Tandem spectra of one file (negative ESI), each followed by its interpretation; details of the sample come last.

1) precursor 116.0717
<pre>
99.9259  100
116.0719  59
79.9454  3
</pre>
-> Best ion formula, uncertain: C5H10NO2-. This scan alone may not settle the call. The spectrum may be mixed. RT 5.4 min. Energy setting: 30.

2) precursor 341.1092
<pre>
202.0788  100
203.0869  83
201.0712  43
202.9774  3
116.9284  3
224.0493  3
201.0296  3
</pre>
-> Formula candidates: C22H14FN2O-, score 0.44. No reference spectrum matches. RT 5.4 min. Energy setting: 40.

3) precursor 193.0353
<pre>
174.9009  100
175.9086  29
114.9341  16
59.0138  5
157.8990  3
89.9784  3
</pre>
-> Ion formula C6H9O7-; adduct and structure open. Another ion of the same compound would help confirm this. RT 5.5 min. Energy setting: 40.

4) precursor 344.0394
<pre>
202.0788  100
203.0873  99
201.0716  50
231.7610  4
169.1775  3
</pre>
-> Formula candidates: C17H11FNO4S-, score 0.33. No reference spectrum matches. RT 5.5 min. Energy setting: 30.

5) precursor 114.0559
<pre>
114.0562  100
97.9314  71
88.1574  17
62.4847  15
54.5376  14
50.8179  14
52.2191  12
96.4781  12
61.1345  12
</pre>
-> Ion formula C5H8NO2-; adduct and structure open. This scan alone may not settle the call. Much of the strong signal is not assigned to this ion. RT 5.6 min. Energy setting: 40.

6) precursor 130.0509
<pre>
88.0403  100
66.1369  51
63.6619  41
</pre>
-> Ion C5H8NO3-, likely [M-H]- of C5H9NO3; structure open. Likely class: Carboxylic acids and derivatives. This scan alone may not settle the call. The spectrum may be mixed. RT 5.6 min. Energy setting: 40.
Chance of each structure for C5H9NO3 [M-H]-: 0.37 N-Acetyl-beta-alanine, CC(=O)NCCC(=O)O; 0.19 2-(1-hydroxyethenylamino)propanoic acid, C=C(O)NC(C)C(=O)O; 0.09 N-acetylalanine, CC(=O)NC(C)C(=O)O; 0.35 none of these
Peak formulas, by exact mass: 88.0403 = C3H6NO2-

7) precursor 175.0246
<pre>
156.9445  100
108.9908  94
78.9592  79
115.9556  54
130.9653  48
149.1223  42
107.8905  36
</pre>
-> Best ion formula, uncertain: C6H7O6-. Another ion of the same compound would help confirm this. Much of the strong signal is not assigned to this ion. RT 5.6 min. Energy setting: 30.

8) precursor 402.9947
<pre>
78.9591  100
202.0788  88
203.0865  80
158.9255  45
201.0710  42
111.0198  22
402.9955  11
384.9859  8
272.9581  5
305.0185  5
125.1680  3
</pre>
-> [M-H]- of C9H14N2O12P2, probably Uridine 5'-diphosphate, O=c1ccn(C2OC(COP(=O)(O)OP(=O)(O)O)C(O)C2O)c(=O)[nH]1. Much of the strong signal is not assigned to this ion. RT 5.7 min. Energy setting: 50.

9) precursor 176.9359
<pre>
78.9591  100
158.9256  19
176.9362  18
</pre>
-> Reads as inorganic or metal-containing ion. This scan alone may not settle the call. RT 5.8 min. Energy setting: 40.

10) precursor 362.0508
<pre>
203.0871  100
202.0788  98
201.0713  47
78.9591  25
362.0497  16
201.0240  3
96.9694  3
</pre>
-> Formula candidates: C17H11ClF2N3O2-, score 0.63. The first would be C17H12ClF2N3O2 as [M-H]-. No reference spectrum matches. RT 5.9 min. Energy setting: 30.

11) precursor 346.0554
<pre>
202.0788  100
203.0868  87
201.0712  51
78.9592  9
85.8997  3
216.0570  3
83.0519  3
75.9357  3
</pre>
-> Best ion formula, uncertain: C10H13N5O7P-. Much of the strong signal is not assigned to this ion. RT 5.9 min. Energy setting: 50.

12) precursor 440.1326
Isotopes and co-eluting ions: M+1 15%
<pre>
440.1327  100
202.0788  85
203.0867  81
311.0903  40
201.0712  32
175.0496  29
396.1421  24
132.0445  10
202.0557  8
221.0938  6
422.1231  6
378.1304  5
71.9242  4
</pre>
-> Mass differences fit CO2 to 396.1421, C5H7NO3 to 311.0903. No confident formula. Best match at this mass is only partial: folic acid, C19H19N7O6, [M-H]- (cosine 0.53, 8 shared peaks). RT 6.0 min. Energy setting: 30.

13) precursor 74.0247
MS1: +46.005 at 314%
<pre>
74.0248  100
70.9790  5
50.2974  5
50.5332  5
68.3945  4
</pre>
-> Ion formula C2H4NO2-; adduct and structure open. Possibly formed in the source. RT 6.0 min. Energy setting: 20.

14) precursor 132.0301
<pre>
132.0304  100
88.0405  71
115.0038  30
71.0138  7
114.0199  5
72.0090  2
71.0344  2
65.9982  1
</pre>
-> [M-H]- of C4H7NO4; probably Aspartic acid, NC(CC(=O)O)C(=O)O or a near isomer. Likely class: Carboxylic acids and derivatives. RT 6.0 min. Energy setting: 20.
Chance of each structure for C4H7NO4 [M-H]-: 0.49 Aspartic acid, NC(CC(=O)O)C(=O)O; 0.51 none of these
Peak formulas, by exact mass: 132.0304 = precursor; 115.0038 = C4H3O4-; 114.0199 = C4H4NO3-; 88.0405 = C3H6NO2-; 71.0138 = C3H3O2-

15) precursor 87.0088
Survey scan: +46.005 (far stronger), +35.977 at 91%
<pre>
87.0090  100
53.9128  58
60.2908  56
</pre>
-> Best ion formula, uncertain: C3H3O3-. Another ion of the same compound would help confirm this. RT 6.0 min. Energy setting: 20.

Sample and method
Instrument: Thermo Orbitrap Exploris 120
Run details: run type: pooled QC; material: Colon; chromatography: HILIC; Atlantis Premier BEH Z-HILIC Column (2.1 × 100 mm, 1.7 μm)
Data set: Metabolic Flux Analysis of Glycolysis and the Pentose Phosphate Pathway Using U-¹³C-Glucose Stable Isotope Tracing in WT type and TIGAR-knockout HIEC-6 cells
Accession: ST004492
